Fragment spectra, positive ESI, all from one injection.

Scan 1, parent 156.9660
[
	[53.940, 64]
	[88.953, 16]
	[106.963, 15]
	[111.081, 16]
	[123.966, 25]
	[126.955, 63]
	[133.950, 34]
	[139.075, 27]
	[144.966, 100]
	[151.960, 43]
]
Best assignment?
Likely inorganic or metal-containing ion. Elutes at 2.2 min.

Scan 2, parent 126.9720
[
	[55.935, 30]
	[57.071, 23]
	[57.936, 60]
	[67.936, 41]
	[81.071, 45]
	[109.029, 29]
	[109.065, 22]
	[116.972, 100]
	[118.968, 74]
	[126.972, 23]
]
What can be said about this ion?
Likely inorganic or metal-containing ion. Elutes at 2.2 min.

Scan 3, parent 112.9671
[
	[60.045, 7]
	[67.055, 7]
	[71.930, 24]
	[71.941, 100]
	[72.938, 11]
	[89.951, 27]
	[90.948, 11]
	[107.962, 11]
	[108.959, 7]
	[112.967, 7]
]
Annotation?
Likely inorganic or metal-containing ion. Elutes at 2.2 min.

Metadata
Acquired on: Q Exactive
Study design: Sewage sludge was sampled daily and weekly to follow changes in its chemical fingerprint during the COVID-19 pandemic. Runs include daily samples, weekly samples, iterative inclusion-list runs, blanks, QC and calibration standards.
Method: iterative inclusion list acquisition
Run type: blank
Study: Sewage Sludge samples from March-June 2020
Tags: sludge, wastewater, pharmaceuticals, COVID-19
